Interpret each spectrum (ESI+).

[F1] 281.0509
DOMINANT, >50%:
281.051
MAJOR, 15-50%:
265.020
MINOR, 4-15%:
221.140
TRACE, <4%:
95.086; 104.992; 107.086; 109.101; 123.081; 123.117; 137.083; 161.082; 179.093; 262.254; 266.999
Not annotated. Elutes at 918 s.

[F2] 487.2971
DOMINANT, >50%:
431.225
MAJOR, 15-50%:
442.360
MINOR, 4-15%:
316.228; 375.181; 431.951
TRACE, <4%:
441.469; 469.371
Composition C29H44O4P+; not identified further. This scan alone may not settle the call. Much of the strong signal is not assigned to this ion. Elutes at 904 s.

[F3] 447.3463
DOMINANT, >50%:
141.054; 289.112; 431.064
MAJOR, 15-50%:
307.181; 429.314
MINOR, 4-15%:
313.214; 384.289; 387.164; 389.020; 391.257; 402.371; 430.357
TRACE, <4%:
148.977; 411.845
Ion formula probably C28H47O4+. Much of the strong signal is not assigned to this ion. Elutes at 1347 s.

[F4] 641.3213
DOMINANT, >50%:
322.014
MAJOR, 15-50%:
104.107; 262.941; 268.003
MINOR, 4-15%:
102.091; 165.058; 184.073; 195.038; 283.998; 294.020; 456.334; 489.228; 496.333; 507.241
Small ions: 104.107 C5H14NO+, 102.091 C5H12NO+. Often a marker: 104.107 (choline); isomers are possible. Elutes at 1069 s.

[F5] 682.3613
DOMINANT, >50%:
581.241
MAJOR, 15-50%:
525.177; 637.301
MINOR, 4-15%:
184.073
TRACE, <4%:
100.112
Formula candidates: C35H56NO10S+ (81% of fragment height). Elutes at 1476 s.

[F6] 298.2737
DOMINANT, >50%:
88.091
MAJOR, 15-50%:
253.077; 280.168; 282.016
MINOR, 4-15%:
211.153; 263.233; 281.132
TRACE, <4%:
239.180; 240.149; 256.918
Ion formula probably C18H36NO2+. Much of the strong signal is not assigned to this ion. Elutes at 1199 s.

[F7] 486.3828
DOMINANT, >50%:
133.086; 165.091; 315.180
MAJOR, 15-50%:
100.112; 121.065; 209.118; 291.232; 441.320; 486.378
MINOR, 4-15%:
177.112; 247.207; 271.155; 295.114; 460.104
Small ions: 133.086 C6H13O3+, 121.065 C8H9O+, 100.112 C6H14N+. Often a marker: 133.086 (polyethylene glycol unit); isomers are possible. Elutes at 951 s.

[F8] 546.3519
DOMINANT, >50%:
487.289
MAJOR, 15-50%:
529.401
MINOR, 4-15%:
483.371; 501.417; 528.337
Ion formula probably C26H54NNaO7P+. Another ion of the same compound would help confirm this. Much of the strong signal is not assigned to this ion. Elutes at 1415 s.

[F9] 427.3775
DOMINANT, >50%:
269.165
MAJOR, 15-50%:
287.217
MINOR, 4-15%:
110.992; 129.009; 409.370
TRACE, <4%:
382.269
Composition C26H51O4+; not identified further. This scan alone may not settle the call. Much of the strong signal is not assigned to this ion. Elutes at 1043 s.

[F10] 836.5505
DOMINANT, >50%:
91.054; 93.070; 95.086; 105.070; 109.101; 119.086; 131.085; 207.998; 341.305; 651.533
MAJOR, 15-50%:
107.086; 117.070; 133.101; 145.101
Small ions: 145.101 C11H13+, 133.101 C10H13+, 131.085 C10H11+, 119.086 C9H11+, 117.070 C9H9+, 109.101 C8H13+, 107.086 C8H11+, 105.070 C8H9+, 95.086 C7H11+, 93.070 C7H9+, 91.054 C7H7+. Often a marker: 91.054 (benzyl or tropylium); isomers are possible. Elutes at 1050 s.

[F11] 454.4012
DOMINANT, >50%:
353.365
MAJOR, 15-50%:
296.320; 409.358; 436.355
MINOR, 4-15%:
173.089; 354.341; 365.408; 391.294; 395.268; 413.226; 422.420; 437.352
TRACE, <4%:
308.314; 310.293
Ion formula probably C26H52N3O3+. This scan alone may not settle the call. (p = 0.78). Elutes at 1438 s.

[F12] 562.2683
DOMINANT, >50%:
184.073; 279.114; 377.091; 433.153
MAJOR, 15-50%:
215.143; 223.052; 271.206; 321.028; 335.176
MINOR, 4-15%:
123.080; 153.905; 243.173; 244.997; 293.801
Formula candidates: C26H46NO8P2+ (82% of fragment height). Elutes at 1005 s.

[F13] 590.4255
DOMINANT, >50%:
133.086; 291.232 [C19H31O2+]
MAJOR, 15-50%:
121.065 [C8H9O+]; 165.091 [C10H13O2+]; 177.112; 247.205 [C17H27O+]; 531.247
MINOR, 4-15%:
104.107; 131.070 [C6H11O3+]; 147.080 [C10H11O+]; 149.096 [C10H13O+]; 191.107 [C12H15O2+]; 209.117 [C12H17O3+]; 335.260
Tentatively CCCCCCCCCc1ccc(OCCOCCOCCOCCOCCOCCOCCOCCO)cc1 or a related isomer (C31H56O9, [M+NH4]+). Likely class: Phenol ethers. (p = 0.52). Elutes at 898 s.
Structure candidates for C31H56O9 [M+NH4]+, most likely first: 24% CCCCCCCCCc1ccc(OCCOCCOCCOCCOCCOCCOCCOCCO)cc1; 8% CCCCCCC(C)(C)c1ccc(OCCOCCOCCOCCOCCOCCOCCOCCO)cc1; 4% CCCCC(CCCC)c1ccc(OCCOCCOCCOCCOCCOCCOCCOCCO)cc1; 4% CCC(C)CCC(CC)c1ccc(OCCOCCOCCOCCOCCOCCOCCOCCO)cc1; 60% other

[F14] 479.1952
DOMINANT, >50%:
117.010; 127.015 [C2H8O4P+]; 273.029 [C7H15O7P2+]
MAJOR, 15-50%:
147.020 [C5H8O3P+]; 179.047 [C6H12O4P+]; 209.057 [C7H14O5P+]; 243.018 [C6H13O6P2+]; 353.187 [C19H30O4P+ (loss of C2H7O4P)]; 479.195 [C21H37O8P2+ precursor]
MINOR, 4-15%:
165.031 [C5H10O4P+]; 195.042 [C6H12O5P+]; 211.051 [C10H12O3P+]; 227.068; 323.177 [C18H28O3P+ (loss of C3H9O5P)]
Likely formula C21H36O8P2 ([M+H]+, ion C21H37O8P2+). (p = 0.81). Elutes at 872 s.
Structure candidates for C21H36O8P2 [M+H]+, most likely first: 13% COP(=O)(OC)OCC1(CO)COP(Oc2ccc(C(C)(C)C)cc2C(C)(C)C)OC1 (in silico); 87% other

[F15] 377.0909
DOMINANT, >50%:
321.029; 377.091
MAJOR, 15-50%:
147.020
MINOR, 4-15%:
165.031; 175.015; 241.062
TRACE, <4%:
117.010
Reads as metal adduct ion. (p = 0.66). Elutes at 1238 s.

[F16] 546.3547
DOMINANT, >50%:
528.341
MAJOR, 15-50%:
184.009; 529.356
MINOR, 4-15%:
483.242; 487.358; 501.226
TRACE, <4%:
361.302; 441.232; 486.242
Composition C28H53NO7P+; not identified further. This scan alone may not settle the call. Elutes at 1119 s.

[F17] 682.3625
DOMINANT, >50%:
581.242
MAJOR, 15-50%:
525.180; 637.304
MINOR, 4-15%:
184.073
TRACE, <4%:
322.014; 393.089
Precursor loses C2H7N to 637.304. Formula candidates: C31H56NO15+ (73% of fragment height). Assuming C31H56NO15+: assigned ions: 637.304 C29H49O15+, 581.242 C25H41O15+, 525.180 C21H33O15+. Elutes at 1415 s.

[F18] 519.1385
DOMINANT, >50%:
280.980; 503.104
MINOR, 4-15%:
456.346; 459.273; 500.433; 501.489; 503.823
Reads as siloxane background ion. This scan alone may not settle the call. (p = 0.93). Elutes at 1440 s.

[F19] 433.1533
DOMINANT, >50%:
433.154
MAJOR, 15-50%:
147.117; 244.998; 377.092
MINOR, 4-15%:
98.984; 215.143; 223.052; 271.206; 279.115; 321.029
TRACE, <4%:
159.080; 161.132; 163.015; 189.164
Precursor loses C4H8 to 377.092. Small ions: 161.132 C12H17+, 147.117 C11H15+. Formula candidates: C24H27NaO4P+ (97% of fragment height). Elutes at 1294 s.

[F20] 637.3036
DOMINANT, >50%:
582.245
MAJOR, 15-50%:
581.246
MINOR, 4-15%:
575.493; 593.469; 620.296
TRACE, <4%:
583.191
Ion formula probably C33H51O8P2+. This scan alone may not settle the call. Elutes at 1478 s.

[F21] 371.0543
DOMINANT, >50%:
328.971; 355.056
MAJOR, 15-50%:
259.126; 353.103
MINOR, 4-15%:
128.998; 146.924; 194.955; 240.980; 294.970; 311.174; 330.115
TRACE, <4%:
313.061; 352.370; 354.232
Reads as metal adduct ion. This scan alone may not settle the call. (p = 0.73). Elutes at 1471 s.

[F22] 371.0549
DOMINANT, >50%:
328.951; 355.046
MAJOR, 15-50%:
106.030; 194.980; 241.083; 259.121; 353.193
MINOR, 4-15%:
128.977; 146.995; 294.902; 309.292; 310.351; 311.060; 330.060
Reads as metal adduct ion. This scan alone may not settle the call. (p = 0.76). Elutes at 1216 s.

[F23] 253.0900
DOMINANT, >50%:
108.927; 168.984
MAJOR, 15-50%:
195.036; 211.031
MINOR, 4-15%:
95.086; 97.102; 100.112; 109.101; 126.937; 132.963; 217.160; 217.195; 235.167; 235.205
Small ions: 109.101 C8H13+, 97.102 C7H13+, 95.086 C7H11+. Elutes at 969 s.

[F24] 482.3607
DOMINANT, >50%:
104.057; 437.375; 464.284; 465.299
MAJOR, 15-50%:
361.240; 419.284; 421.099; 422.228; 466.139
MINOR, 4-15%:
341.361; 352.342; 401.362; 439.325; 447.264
Composition C24H53NO6P+; not identified further. This scan alone may not settle the call. Much of the strong signal is not assigned to this ion. Elutes at 1273 s.

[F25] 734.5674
DOMINANT, >50%:
183.964 [C2H3NO7P+]
MAJOR, 15-50%:
549.593
MINOR, 4-15%:
716.411
TRACE, <4%:
689.325; 717.407
Ion formula probably C40H81NO8P+. This scan alone may not settle the call. (p = 0.80). Elutes at 1134 s.

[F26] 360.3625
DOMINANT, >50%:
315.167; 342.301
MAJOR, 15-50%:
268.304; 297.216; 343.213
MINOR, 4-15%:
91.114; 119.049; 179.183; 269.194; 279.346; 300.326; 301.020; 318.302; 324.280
Ion formula probably C25H46N+. Elutes at 1384 s.

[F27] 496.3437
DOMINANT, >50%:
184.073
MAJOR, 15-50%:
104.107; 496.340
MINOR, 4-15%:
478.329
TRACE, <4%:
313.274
Formula candidates: C31H46NO4+ (89% of fragment height). The first would be C31H45NO4 as [M+H]+. Assuming C31H46NO4+: fragments: 478.329 C31H44NO3+, 104.107 C5H14NO+. Elutes at 1046 s.

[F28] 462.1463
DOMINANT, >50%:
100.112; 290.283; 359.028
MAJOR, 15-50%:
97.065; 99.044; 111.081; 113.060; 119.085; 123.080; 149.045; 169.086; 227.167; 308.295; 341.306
Small ions: 119.085 C9H11+, 113.060 C6H9O2+, 100.112 C6H14N+, 99.044 C5H7O2+, 97.065 C6H9O+. Elutes at 1131 s.

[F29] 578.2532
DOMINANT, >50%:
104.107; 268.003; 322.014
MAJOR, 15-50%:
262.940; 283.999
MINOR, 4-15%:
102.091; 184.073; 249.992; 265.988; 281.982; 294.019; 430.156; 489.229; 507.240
Small ions: 104.107 C5H14NO+, 102.091 C5H12NO+. Often a marker: 104.107 (choline); isomers are possible. Elutes at 1067 s.

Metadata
Species: Mus musculus
Instrument: LTQ Orbitrap Velos
Study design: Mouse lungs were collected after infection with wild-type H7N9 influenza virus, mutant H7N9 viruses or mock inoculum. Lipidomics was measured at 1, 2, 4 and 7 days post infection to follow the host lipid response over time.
Time: 1 days
Material: lung
Method: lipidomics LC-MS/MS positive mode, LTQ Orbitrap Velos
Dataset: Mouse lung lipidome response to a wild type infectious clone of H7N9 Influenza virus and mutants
Keywords: omics, lipidomics, H7N9
MassIVE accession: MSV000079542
